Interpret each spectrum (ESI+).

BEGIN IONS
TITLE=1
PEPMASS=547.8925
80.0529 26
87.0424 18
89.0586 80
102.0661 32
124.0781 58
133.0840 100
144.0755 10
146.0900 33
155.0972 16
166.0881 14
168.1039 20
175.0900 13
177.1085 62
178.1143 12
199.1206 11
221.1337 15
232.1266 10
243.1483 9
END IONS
Fragments with one fitting formula: 89.0586 C4H9O2+, 87.0424 C4H7O2+. Often a marker: 89.0586 (polyethylene glycol unit); isomers are possible. No formula scored well. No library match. Eluted at 4.4 min.

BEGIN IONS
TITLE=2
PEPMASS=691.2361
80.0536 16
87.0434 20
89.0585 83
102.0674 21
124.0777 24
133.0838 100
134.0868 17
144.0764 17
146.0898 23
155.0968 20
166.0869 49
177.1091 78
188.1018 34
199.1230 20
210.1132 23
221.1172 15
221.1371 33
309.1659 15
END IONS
Fragments with one fitting formula: 89.0585 C4H9O2+, 87.0434 C4H7O2+. Often a marker: 89.0585 (polyethylene glycol unit); isomers are possible. No formula scored well. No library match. Eluted at 4.4 min.

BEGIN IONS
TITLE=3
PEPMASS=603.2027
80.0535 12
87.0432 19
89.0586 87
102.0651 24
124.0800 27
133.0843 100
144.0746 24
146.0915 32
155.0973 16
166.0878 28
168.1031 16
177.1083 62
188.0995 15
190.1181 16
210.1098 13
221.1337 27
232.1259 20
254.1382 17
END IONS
Fragments with one fitting formula: 89.0586 C4H9O2+, 87.0432 C4H7O2+. Often a marker: 89.0586 (polyethylene glycol unit); isomers are possible. No formula scored well. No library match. Eluted at 4.4 min.

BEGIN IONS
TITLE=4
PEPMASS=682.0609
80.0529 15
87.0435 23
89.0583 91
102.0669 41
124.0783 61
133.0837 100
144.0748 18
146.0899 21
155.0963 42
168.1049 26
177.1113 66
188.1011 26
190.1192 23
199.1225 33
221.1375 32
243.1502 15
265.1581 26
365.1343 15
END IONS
Fragments with one fitting formula: 144.0748 C5H10N3O2+, 89.0583 C4H9O2+, 87.0435 C4H7O2+. Often a marker: 89.0583 (polyethylene glycol unit); isomers are possible. No formula scored well. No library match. Eluted at 4.4 min.

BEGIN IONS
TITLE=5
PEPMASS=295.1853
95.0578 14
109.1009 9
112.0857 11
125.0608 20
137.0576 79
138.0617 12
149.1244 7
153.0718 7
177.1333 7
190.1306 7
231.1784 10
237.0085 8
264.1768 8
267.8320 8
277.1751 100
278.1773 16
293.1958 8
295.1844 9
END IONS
Tentative composition C12H27N2O6+. Possibly formed in the source. Eluted at 4.6 min.

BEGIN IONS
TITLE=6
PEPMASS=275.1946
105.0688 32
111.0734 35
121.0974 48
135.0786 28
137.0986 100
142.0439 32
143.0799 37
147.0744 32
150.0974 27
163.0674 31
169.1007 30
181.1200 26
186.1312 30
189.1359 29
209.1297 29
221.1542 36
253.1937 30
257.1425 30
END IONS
Fragments with one fitting formula: 147.0744 C5H11N2O3+. No formula scored well. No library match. Eluted at 4.8 min.

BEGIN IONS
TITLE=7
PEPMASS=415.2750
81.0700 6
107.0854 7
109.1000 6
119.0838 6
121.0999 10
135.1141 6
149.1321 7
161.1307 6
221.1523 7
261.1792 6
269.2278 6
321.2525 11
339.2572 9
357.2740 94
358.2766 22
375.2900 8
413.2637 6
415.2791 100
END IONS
Fragments with one fitting formula: 149.1321 C11H17+, 107.0854 C8H11+, 81.0700 C6H9+. No formula scored well. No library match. Eluted at 4.9 min.

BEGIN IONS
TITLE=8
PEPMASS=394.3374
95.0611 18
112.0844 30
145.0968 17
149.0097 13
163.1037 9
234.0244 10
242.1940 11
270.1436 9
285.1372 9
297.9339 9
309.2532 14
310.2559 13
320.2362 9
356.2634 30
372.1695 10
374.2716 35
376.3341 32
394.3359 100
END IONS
Fragments with one fitting formula: 95.0611 C5H7N2+. No formula scored well. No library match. Eluted at 5.0 min.

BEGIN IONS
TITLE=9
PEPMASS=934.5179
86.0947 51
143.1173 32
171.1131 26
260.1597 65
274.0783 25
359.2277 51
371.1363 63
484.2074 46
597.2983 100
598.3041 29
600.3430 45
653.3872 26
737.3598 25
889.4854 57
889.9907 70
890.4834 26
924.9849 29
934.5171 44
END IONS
Tentative composition C47H77NNaO16+. Another ion of the same compound would help confirm this. Confidence 0.63. Eluted at 5.5 min.
Peak formulas, by exact mass: 86.0947: C5H12N+ | 260.1597: C14H23NNaO2+ | 597.2983: C32H46NaO9+ | 889.4854: C46H74NaO15+ (CH3NO lost) | 934.5171: C47H77NNaO16+ precursor

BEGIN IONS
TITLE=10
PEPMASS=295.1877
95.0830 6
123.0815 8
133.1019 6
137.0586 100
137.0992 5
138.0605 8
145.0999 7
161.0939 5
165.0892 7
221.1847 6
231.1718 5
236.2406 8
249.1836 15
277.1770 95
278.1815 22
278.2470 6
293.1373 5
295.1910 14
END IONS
Tentative composition C15H28NaO4+. Confidence 0.55. Eluted at 5.6 min.
Peak formulas, by exact mass: 137.0586: C8H9O2+ | 145.0999: C11H13+ | 161.0939: C9H14NaO+ | 221.1847: C13H26NaO+ (C2H2O3 lost) | 231.1718: C14H24NaO+ (CH2O2 + H2O lost) | 277.1770: C15H26NaO3+ (H2O lost)

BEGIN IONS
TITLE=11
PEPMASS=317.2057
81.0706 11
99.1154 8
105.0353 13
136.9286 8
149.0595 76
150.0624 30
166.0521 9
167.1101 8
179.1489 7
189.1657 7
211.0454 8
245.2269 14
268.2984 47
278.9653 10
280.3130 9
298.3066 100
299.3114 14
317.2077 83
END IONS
Fragments with one fitting formula: 99.1154 C7H15+, 81.0706 C6H9+. No formula scored well. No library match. Eluted at 5.9 min.

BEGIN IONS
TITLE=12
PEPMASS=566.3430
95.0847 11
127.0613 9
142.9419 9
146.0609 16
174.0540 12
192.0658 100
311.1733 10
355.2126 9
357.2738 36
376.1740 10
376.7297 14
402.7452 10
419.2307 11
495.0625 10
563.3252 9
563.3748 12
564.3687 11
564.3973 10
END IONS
Fragments with one fitting formula: 95.0847 C7H11+. No formula scored well. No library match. Eluted at 6.0 min.

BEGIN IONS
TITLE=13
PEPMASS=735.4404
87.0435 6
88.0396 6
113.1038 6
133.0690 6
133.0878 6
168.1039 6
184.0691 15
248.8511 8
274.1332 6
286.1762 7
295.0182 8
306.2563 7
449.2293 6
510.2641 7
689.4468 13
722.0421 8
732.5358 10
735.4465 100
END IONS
Fragments with one fitting formula: 88.0396 C3H6NO2+, 87.0435 C4H7O2+. No formula scored well. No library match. Eluted at 6.3 min.

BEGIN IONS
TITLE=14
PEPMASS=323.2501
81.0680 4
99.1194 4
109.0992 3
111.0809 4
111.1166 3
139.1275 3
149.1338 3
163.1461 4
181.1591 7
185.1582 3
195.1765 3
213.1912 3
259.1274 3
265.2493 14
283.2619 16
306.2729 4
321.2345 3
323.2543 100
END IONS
Fragments with one fitting formula: 111.1166 C8H15+, 111.0809 C7H11O+. No formula scored well. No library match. Eluted at 6.4 min.

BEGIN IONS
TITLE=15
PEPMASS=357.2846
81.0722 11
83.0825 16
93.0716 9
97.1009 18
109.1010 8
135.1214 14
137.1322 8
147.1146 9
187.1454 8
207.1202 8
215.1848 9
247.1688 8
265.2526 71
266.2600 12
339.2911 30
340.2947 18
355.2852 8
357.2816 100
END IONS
Fragments with one fitting formula: 137.1322 C10H17+, 109.1010 C8H13+, 97.1009 C7H13+. No formula scored well. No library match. Eluted at 7.2 min.

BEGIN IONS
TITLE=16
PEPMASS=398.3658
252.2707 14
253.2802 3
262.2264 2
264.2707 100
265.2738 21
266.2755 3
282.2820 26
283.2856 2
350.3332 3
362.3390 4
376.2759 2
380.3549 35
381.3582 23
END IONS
Tentative composition C24H48NO3+. Another ion of the same compound would help confirm this. Eluted at 7.2 min.

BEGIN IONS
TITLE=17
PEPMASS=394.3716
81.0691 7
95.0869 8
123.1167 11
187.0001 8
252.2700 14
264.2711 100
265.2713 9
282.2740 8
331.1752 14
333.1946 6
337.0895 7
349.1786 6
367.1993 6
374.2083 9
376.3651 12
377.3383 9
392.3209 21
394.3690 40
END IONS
Fragments with one fitting formula: 123.1167 C9H15+, 81.0691 C6H9+. No formula scored well. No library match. Eluted at 7.5 min.

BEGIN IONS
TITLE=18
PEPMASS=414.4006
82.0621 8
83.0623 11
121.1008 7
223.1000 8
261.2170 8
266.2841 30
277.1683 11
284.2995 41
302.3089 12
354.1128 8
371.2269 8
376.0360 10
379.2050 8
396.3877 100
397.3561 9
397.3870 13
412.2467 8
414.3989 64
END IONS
Neutral losses: H2O to 396.3877. Fragments with one fitting formula: 121.1008 C9H13+. No formula scored well. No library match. Eluted at 7.6 min.

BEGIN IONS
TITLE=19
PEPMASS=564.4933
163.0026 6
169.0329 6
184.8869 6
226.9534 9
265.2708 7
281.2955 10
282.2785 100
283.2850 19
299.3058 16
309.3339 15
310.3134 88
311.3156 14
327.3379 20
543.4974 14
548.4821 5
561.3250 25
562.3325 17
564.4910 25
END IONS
Tentative composition C33H67NNaO4+. Another ion of the same compound would help confirm this. Eluted at 9.0 min.

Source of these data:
Sample origin: Homo sapiens
Mass spectrometer: impact
Method: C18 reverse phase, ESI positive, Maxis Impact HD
Time: day 24
Material: feces
Extract: ethanol-water (9:1)
Clinical group: healthy
Project: Malawi Legume Study
